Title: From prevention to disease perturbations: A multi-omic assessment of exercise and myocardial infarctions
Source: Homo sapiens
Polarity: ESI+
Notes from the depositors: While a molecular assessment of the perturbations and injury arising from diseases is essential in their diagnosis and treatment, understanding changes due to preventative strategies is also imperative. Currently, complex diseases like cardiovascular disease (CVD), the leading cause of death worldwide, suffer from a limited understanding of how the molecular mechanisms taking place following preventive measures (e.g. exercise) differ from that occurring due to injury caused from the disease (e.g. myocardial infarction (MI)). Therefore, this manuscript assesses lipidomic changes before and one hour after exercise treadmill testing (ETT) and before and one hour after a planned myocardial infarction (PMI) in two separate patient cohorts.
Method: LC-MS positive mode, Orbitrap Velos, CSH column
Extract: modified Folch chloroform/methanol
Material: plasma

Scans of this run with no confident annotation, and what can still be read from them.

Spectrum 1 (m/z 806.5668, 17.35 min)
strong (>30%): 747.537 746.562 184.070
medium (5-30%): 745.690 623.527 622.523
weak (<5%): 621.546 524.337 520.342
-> Tentative composition C46H81NO8P+.

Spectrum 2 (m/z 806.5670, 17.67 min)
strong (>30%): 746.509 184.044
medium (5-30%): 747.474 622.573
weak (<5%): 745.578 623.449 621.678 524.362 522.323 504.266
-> Tentative composition C46H81NO8P+.

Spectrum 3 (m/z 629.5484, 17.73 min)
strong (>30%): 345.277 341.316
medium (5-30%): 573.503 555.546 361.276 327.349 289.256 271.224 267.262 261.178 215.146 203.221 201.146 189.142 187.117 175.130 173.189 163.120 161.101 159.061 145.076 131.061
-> Tentative composition C41H73O4+.

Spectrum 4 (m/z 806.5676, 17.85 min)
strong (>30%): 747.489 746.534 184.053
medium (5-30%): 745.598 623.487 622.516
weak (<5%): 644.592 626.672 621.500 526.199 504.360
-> Tentative composition C46H81NO8P+.

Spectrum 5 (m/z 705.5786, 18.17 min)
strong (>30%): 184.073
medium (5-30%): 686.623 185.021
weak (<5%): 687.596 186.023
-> Tentative formulas, best first: C40H82O7P+ 0.12.

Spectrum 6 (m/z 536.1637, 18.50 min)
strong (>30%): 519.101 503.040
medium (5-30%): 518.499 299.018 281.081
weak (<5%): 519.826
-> Likely siloxane background ion. This scan alone may not settle the call.

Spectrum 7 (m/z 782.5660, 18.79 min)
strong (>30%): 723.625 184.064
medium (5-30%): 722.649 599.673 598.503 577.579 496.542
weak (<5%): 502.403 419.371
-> Tentative composition C44H81NO8P+. Some main peaks are unassigned, so the spectrum may be mixed.

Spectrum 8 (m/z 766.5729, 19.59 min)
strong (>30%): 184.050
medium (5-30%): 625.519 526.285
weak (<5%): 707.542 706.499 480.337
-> Tentative composition C44H81NO7P+. This scan alone may not settle the call.

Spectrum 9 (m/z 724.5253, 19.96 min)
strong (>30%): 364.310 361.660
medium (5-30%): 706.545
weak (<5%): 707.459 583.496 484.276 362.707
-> A weak lead: PE 36:3, C41H76NO8P, [M+H-H2O]+.

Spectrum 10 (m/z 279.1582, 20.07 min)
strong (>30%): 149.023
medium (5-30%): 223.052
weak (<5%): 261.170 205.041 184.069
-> Ion C16H23O4+, likely [M+H]+ of C16H22O4; structure open.
Possible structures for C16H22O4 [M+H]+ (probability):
  Diisobutyl phthalate, CC(C)COC(=O)c1ccccc1C(=O)OCC(C)C: 27%
  Dibutyl phthalate, CCCCOC(=O)c1ccccc1C(=O)OCCCC: 7%
  Octyl hydrogen phthalate, CCCCCCCCOC(=O)c1ccccc1C(=O)O: 6%
  not listed: 60%
Peaks:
  m/z 149.023 C8H5O3+ loss of C8H18O

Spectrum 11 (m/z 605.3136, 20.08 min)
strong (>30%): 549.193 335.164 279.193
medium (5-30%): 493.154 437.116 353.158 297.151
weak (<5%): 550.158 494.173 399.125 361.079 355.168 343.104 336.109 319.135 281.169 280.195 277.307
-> The ion is C33H51O6P2+. This scan alone may not settle the call.

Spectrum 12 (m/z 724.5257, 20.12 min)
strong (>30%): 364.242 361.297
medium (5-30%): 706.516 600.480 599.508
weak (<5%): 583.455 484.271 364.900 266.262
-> Tentative composition C41H75NO7P+. This scan alone may not settle the call.

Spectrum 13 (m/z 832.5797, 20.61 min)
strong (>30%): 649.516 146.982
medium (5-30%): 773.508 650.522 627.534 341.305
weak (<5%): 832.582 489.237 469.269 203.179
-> A weak lead: PC 38:4, C46H84NO8P, [M+Na]+.
Peaks:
  m/z 146.982 C2H5NaO4P+
  m/z 341.305 C21H41O3+
  m/z 489.237 C25H39NaO6P+
  m/z 773.508 C43H75NaO8P+ loss of C3H9N
  m/z 832.582 precursor

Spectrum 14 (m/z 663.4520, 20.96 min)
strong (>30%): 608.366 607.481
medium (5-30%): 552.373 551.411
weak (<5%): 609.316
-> The ion is C42H64O4P+. This scan alone may not settle the call. Some main peaks are unassigned, so the spectrum may be mixed.

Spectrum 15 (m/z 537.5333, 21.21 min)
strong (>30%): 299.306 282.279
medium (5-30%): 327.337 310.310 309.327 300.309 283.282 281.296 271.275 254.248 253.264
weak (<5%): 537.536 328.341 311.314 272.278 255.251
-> Tentatively N-[2-(hexadecanoylamino)ethyl]hexadecanamide, CCCCCCCCCCCCCCCC(=O)NCCNC(=O)CCCCCCCCCCCCCCC or a related isomer (C34H68N2O2, [M+H]+).
Possible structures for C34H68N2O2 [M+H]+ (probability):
  N-[2-(hexadecanoylamino)ethyl]hexadecanamide, CCCCCCCCCCCCCCCC(=O)NCCNC(=O)CCCCCCCCCCCCCCC: 56%
  CCCCCCCCCCCCCCCCCC(=O)NCCNC(=O)CCCCCCCCCCCCC (in silico): 4%
  not listed: 40%
Peaks:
  m/z 253.264 C16H33N2+
  m/z 254.248 C16H32NO+
  m/z 271.275 C16H35N2O+
  m/z 281.296 C18H37N2+
  m/z 282.279 C18H36NO+
  m/z 299.306 C18H39N2O+
  m/z 309.327 C20H41N2+
  m/z 310.310 C20H40NO+
  m/z 327.337 C20H43N2O+
  m/z 537.536 precursor

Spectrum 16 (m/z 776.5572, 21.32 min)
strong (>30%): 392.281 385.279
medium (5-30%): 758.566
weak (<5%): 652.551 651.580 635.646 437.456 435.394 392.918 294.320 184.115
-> The ion is C45H79NO7P+. This scan alone may not settle the call.
Peaks:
  m/z 392.281 C23H38NO4+

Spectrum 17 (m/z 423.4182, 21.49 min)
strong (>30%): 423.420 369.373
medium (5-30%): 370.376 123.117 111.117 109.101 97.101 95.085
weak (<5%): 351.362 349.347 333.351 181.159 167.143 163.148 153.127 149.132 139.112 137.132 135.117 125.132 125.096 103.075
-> Tentative formulas, best first: C28H55O2+ 0.84. Top candidate: [M+H]+ of C28H54O2. Under C28H55O2+: fragment formulas: 369.373 C24H49O2+, 351.362 C24H47O+, 153.127 C10H17O+, 149.132 C11H17+, 139.112 C9H15O+, 137.132 C10H17+, 135.117 C10H15+, 123.117 C9H15+, 111.117 C8H15+, 109.101 C8H13+, 97.101 C7H13+, 95.085 C7H11+.

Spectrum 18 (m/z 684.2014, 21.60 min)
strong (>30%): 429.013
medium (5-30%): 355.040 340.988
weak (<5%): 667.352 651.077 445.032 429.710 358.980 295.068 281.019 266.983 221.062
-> Likely siloxane background ion. This scan alone may not settle the call.

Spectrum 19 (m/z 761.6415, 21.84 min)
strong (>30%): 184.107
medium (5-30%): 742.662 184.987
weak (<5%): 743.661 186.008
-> Tentative composition C43H88N2O6P+. The selected precursor is its M+2 isotope peak.

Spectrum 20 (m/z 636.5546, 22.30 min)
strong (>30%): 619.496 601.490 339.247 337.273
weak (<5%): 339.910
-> Tentative composition C39H74NO5+. Some main peaks are unassigned, so the spectrum may be mixed.

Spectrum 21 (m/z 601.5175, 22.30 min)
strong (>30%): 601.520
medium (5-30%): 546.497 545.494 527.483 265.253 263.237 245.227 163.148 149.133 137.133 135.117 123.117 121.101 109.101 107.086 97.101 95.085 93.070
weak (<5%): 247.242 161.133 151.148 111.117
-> Tentative composition C39H69O4+.
Peaks:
  m/z 93.070 C7H9+
  m/z 95.085 C7H11+
  m/z 97.101 C7H13+
  m/z 107.086 C8H11+
  m/z 109.101 C8H13+
  m/z 111.117 C8H15+
  m/z 121.101 C9H13+
  m/z 123.117 C9H15+
  m/z 135.117 C10H15+
  m/z 137.133 C10H17+
  m/z 149.133 C11H17+
  m/z 151.148 C11H19+
  m/z 161.133 C12H17+
  m/z 163.148 C12H19+
  m/z 245.227 C18H29+
  m/z 247.242 C18H31+
  m/z 263.237 C18H31O+
  m/z 265.253 C18H33O+
  m/z 527.483 C36H63O2+ loss of C3H6O2
  m/z 545.494 C36H65O3+ loss of C3H4O
  m/z 601.520 precursor

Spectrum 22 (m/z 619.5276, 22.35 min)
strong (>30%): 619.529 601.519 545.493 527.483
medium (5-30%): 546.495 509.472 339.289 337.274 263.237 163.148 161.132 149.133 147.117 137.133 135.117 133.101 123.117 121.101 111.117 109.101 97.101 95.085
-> Ion C39H71O5+, likely [M+H]+ of C39H70O5; structure open.
Peaks:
  m/z 95.085 C7H11+
  m/z 97.101 C7H13+
  m/z 109.101 C8H13+
  m/z 111.117 C8H15+
  m/z 121.101 C9H13+
  m/z 123.117 C9H15+
  m/z 133.101 C10H13+
  m/z 135.117 C10H15+
  m/z 137.133 C10H17+
  m/z 147.117 C11H15+
  m/z 149.133 C11H17+
  m/z 161.132 C12H17+
  m/z 163.148 C12H19+
  m/z 263.237 C18H31O+
  m/z 337.274 C21H37O3+
  m/z 339.289 C21H39O3+
  m/z 509.472 C36H61O+ loss of C3H10O4
  m/z 527.483 C36H63O2+ loss of C3H8O3
  m/z 545.493 C36H65O3+ loss of C3H6O2
  m/z 601.519 C39H69O4+ loss of H2O
  m/z 619.529 precursor
